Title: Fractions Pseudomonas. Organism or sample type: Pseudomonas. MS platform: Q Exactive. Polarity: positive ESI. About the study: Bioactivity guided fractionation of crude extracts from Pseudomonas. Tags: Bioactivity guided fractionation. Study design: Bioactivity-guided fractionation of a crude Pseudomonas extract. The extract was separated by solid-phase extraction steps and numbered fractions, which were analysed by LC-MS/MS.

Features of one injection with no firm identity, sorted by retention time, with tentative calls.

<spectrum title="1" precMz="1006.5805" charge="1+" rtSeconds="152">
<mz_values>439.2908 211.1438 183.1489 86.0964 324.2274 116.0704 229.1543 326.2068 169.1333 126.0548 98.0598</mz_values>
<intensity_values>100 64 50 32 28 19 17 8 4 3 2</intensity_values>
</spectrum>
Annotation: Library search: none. No formula scored well. By mass alone: 116.0704 C5H10NO2+, 86.0964 C5H12N+.

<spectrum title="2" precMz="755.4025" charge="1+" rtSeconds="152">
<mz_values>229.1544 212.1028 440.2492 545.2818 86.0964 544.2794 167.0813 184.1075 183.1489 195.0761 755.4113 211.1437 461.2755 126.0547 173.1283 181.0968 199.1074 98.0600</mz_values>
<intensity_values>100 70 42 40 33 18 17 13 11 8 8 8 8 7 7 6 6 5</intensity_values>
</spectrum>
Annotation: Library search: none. No formula scored well. By mass alone: 173.1283 C8H17N2O2+, 167.0813 C8H11N2O2+, 98.0600 C5H8NO+, 86.0964 C5H12N+.

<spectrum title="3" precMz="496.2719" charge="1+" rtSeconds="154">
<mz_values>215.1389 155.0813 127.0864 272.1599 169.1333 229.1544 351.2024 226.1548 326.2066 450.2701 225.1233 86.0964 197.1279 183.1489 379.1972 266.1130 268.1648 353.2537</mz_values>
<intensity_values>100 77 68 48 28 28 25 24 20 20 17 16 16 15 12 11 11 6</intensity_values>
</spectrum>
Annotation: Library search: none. No formula scored well. By mass alone: 155.0813 C7H11N2O2+, 127.0864 C6H11N2O+, 86.0964 C5H12N+.

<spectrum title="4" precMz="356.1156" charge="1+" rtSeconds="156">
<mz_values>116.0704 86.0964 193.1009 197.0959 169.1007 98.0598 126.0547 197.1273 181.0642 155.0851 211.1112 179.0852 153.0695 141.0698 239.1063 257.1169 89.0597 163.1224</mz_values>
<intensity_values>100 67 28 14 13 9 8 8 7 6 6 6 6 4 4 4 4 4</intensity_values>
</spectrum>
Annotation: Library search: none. Tentative formulas, best first: C18H19N3O3P+ (score 0.51, explains 95%); C19H19ClN3O2+ (score 0.37, explains 92%). If right, neutral C18H18N3O3P, [M+H]+. If C18H19N3O3P+: fragments: 193.1009 C15H13+, 179.0852 C14H11+, 169.1007 C13H13+, 155.0851 C12H11+, 153.0695 C12H9+, 141.0698 C11H9+, 86.0964 C5H12N+.

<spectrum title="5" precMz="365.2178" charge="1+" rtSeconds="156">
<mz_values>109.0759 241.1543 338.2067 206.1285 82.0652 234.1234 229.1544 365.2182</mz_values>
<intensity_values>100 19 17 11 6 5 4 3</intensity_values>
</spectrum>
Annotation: Ion C18H29N4O4+, likely [M+H]+ of C18H28N4O4; structure open.
Peaks: 82.0652: C5H8N+; 109.0759: C6H9N2+; 206.1285: C11H16N3O+; 229.1544: C11H21N2O3+; 234.1234: C12H16N3O2+; 241.1543: C12H21N2O3+; 338.2067: C17H28N3O4+ (loss of HCN); 365.2182: C18H29N4O4+ precursor

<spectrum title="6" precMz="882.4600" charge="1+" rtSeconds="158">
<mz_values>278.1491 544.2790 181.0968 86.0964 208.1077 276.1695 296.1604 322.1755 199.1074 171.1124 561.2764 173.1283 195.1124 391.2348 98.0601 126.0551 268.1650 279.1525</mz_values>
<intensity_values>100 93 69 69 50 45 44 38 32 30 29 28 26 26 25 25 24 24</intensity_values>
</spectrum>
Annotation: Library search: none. No formula scored well. By mass alone: 173.1283 C8H17N2O2+, 126.0551 C6H8NO2+, 98.0601 C5H8NO+, 86.0964 C5H12N+.

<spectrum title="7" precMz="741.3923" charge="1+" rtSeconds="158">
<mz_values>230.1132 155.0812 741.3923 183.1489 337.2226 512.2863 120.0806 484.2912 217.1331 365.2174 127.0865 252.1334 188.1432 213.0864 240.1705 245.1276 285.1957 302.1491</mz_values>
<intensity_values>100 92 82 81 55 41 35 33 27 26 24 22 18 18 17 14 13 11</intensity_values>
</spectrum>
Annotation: Ion C36H53N8O9+, likely [M+H]+ of C36H52N8O9; structure open.
Peaks: 120.0806: C8H10N+; 127.0865: C6H11N2O+; 155.0812: C7H11N2O2+; 183.1489: C10H19N2O+; 188.1432: C13H18N+; 213.0864: C9H13N2O4+; 217.1331: C13H17N2O+; 230.1132: C9H16N3O4+; 240.1705: C12H22N3O2+; 245.1276: C14H17N2O2+; 252.1334: C12H18N3O3+; 285.1957: C18H25N2O+; 302.1491: C16H20N3O3+; 741.3923: C36H53N8O9+ precursor
Structure candidates for C36H52N8O9 [M+H]+, most likely first: CCC(C)C(NC(=O)C1CCCN1C(=O)CNC(=O)C1CCCN1C(=O)C(N)Cc1ccccc1)C(=O)N1CCCC1C(=O)NC(CC(N)=O)C(=O)O 47%; none of these 53%

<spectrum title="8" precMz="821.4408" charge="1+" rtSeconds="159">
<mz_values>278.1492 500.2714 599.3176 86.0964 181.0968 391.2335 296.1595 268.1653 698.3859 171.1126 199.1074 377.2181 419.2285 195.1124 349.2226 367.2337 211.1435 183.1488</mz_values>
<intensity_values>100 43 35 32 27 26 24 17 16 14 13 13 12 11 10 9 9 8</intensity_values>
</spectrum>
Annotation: Ion C38H61N8O12+, likely [M+H]+ of C38H60N8O12; structure open. A better scan would help confirm this.
Peaks: 86.0964: C5H12N+; 171.1126: C8H15N2O2+; 181.0968: C9H13N2O2+; 183.1488: C10H19N2O+; 195.1124: C10H15N2O2+; 199.1074: C9H15N2O3+; 211.1435: C11H19N2O2+; 268.1653: C13H22N3O3+; 278.1492: C14H20N3O3+; 296.1595: C14H22N3O4+
Structure candidates for C38H60N8O12 [M+H]+, most likely first: CC(C)CC(NC(=O)C(NC(=O)C1CCCN1C(=O)C(CCC(=O)O)NC(=O)C1CCC(=O)N1)C(C)C)C(=O)NCC(=O)N1CCCC1C(=O)NC(C(=O)O)C(C)C (in silico) 12%; none of these 88%

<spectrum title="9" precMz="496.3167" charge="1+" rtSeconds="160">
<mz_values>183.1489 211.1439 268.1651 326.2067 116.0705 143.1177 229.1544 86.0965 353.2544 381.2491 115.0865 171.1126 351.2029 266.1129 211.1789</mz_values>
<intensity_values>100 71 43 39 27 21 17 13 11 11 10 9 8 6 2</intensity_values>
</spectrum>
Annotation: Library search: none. Tentative formulas, best first: C29H42N3O4+ (score 0.30, explains 89%). By mass alone: 143.1177 C7H15N2O+, 116.0705 C5H10NO2+, 115.0865 C5H11N2O+, 86.0965 C5H12N+.

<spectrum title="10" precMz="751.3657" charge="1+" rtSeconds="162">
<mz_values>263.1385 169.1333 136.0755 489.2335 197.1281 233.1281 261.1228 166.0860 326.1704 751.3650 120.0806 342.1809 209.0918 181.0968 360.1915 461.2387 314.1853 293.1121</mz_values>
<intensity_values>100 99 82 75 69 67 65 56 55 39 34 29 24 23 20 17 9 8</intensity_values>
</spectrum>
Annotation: [M+H]+ of C38H50N6O10; probably CC(C)C(NC(=O)C1CCCN1C(=O)C(N)Cc1ccc(O)cc1)C(=O)NC(CCC(=O)O)C(=O)N1CCCC1C(=O)NC(Cc1ccccc1)C(=O)O or a near isomer.
Peaks: 120.0806: C8H10N+; 136.0755: C8H10NO+; 166.0860: C9H12NO2+; 169.1333: C9H17N2O+; 181.0968: C9H13N2O2+; 197.1281: C10H17N2O2+; 209.0918: C10H13N2O3+; 233.1281: C13H17N2O2+; 261.1228: C14H17N2O3+; 263.1385: C14H19N2O3+; 293.1121: C14H17N2O5+; 314.1853: C18H24N3O2+; 326.1704: C15H24N3O5+; 342.1809: C19H24N3O3+; 360.1915: C19H26N3O4+; 489.2335: C24H33N4O7+; 751.3650: C38H51N6O10+ precursor
Structure candidates for C38H50N6O10 [M+H]+, most likely first: CC(C)C(NC(=O)C1CCCN1C(=O)C(N)Cc1ccc(O)cc1)C(=O)NC(CCC(=O)O)C(=O)N1CCCC1C(=O)NC(Cc1ccccc1)C(=O)O 79%; none of these 21%

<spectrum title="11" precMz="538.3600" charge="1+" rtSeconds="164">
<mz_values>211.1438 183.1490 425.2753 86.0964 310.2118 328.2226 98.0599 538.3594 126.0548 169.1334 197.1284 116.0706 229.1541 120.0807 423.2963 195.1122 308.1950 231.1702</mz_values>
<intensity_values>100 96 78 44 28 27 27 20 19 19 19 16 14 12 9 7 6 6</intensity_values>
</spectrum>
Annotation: Ion C27H48N5O6+, likely [M+H]+ of C27H47N5O6; structure open. A better scan would help confirm this.
Peaks: 86.0964: C5H12N+; 98.0599: C5H8NO+; 116.0706: C5H10NO2+; 120.0807: C8H10N+; 126.0548: C6H8NO2+; 169.1334: C9H17N2O+; 183.1490: C10H19N2O+; 195.1122: C10H15N2O2+; 197.1284: C10H17N2O2+; 211.1438: C11H19N2O2+; 229.1541: C11H21N2O3+; 231.1702: C11H23N2O3+; 308.1950: C16H26N3O3+; 310.2118: C16H28N3O3+; 328.2226: C16H30N3O4+; 423.2963: C22H39N4O4+; 425.2753: C21H37N4O5+; 538.3594: C27H48N5O6+ precursor

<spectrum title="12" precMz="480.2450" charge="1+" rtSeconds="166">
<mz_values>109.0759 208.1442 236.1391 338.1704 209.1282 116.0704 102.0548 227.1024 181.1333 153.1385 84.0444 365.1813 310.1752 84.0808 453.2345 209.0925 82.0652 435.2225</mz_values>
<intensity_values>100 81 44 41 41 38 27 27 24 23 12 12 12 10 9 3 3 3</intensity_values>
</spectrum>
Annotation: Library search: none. Tentative formulas, best first: C22H34N5O7+ (score 0.10, explains 100%). By mass alone: 153.1385 C9H17N2+, 116.0704 C5H10NO2+, 109.0759 C6H9N2+, 102.0548 C4H8NO2+, 84.0808 C5H10N+, 84.0444 C4H6NO+.

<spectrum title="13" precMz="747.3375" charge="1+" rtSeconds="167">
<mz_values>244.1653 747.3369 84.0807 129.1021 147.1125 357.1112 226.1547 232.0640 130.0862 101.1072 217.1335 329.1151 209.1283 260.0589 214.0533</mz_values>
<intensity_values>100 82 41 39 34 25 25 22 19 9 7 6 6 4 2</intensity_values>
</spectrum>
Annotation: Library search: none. No formula scored well. By mass alone: 147.1125 C6H15N2O2+, 130.0862 C6H12NO2+, 129.1021 C6H13N2O+, 101.1072 C5H13N2+, 84.0807 C5H10N+.

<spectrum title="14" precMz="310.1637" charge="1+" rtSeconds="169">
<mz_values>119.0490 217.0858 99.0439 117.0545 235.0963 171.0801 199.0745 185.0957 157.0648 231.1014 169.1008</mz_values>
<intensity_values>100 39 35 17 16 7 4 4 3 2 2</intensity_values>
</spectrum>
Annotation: Ion C16H24NO5+, likely [M+NH4]+ of C16H20O5; structure open. A better scan would help confirm this.
Peaks: 99.0439: C5H7O2+; 117.0545: C5H9O3+; 119.0490: C8H7O+; 217.0858: C13H13O3+ (loss of C3H11NO2); 235.0963: C13H15O4+ (loss of C3H9NO)

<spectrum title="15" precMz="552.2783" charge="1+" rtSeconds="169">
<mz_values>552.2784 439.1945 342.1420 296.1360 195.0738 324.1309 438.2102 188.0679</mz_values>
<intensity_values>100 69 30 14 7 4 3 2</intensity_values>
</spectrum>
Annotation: Tentatively CC(C)CC(NC(=O)C1CCCN1C(=O)C(Cc1ccccc1)NC(=O)C1CCCN1C(=O)CN)C(=O)O or a related isomer (C27H39N5O6, [M+Na]+). Likely class: Polypeptides.
Peaks: 195.0738: C7H12N2NaO3+; 438.2102: C21H29N5NaO4+; 439.1945: C21H28N4NaO5+; 552.2784: C27H39N5NaO6+ precursor
Structure candidates for C27H39N5O6 [M+Na]+, most likely first: CCC(C)C(NC(=O)C1CCCN1C(=O)C(Cc1ccccc1)NC(=O)C1CCCN1C(=O)CN)C(=O)O 30%; CC(C)CC(NC(=O)C1CCCN1C(=O)C(Cc1ccccc1)NC(=O)C1CCCN1C(=O)CN)C(=O)O 19%; none of these 51%
